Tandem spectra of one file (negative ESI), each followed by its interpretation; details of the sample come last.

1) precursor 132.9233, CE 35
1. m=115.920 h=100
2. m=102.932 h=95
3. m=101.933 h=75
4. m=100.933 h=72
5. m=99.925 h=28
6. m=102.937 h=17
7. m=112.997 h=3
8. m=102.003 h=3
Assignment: Likely inorganic or metal-containing ion. Retention 576 s.

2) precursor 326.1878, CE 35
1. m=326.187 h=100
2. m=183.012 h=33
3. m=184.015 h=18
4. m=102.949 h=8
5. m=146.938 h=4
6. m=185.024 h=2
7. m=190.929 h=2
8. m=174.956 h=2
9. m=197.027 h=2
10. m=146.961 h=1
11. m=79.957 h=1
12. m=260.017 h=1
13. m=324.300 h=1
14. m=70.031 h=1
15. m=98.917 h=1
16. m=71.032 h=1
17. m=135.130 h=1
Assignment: Tentatively 4-dodecan-6-ylbenzenesulfonic acid, CCCCCCC(CCCCC)c1ccc(S(=O)(=O)O)cc1 or a related isomer (C18H30O3S, [M-H]-). Class: Benzene and substituted derivatives. What was isolated is the M+1 isotope of that ion. Retention 576 s.

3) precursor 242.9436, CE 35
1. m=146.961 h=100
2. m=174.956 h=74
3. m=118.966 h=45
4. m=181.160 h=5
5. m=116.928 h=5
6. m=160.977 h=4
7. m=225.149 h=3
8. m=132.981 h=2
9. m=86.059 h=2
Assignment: Likely inorganic or metal-containing ion. This scan alone may not settle the call. Retention 576 s.

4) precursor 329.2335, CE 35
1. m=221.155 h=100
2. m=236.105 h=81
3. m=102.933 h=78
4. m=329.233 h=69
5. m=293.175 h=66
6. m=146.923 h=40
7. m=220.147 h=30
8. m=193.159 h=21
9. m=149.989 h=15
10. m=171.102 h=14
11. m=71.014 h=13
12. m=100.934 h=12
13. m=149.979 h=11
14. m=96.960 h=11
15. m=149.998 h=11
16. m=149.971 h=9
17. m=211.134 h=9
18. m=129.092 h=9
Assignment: Ion formula C18H33O5-; adduct and structure open. This scan alone may not settle the call. Much of the strong signal is not assigned to this ion. The spectrum may be mixed. Retention 576 s.

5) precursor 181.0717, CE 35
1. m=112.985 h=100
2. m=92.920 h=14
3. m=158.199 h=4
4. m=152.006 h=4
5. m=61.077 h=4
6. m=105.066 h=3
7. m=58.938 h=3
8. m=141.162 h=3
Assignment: Tentative composition C6H13O6-. Much of the strong signal is not assigned to this ion. Retention 577 s.

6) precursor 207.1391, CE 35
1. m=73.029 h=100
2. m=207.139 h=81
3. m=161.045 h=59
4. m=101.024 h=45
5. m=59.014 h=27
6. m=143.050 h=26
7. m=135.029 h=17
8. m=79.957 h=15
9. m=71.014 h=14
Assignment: Ion formula C13H19O2-; adduct and structure open. This scan alone may not settle the call. The spectrum may be mixed. Retention 578 s.

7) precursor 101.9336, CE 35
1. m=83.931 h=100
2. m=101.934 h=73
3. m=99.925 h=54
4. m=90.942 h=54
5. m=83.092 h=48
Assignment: Likely inorganic or metal-containing ion. Retention 578 s.

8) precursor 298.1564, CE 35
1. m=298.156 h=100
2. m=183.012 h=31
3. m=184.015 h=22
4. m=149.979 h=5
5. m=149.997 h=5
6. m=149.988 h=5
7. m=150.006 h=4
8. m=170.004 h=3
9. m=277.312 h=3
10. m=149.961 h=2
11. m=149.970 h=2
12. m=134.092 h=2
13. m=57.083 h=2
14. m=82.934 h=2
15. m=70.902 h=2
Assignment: Ion formula C16H25O3S-; adduct and structure open. What was isolated is the M+1 isotope of that ion. Retention 578 s.

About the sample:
Species: Homo sapiens
MS platform: Thermo Fusion Tribrid Orbitrap
Preparation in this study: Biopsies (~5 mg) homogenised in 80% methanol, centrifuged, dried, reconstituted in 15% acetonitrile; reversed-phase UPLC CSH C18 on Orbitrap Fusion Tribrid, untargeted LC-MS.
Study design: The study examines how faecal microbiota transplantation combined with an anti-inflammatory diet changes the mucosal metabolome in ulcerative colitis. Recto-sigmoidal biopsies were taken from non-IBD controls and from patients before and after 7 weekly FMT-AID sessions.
Sample metadata: material: colon biopsy; clinical group: ulcerative colitis; treatment: before FMT-AID; factor: Pre-FMT
Data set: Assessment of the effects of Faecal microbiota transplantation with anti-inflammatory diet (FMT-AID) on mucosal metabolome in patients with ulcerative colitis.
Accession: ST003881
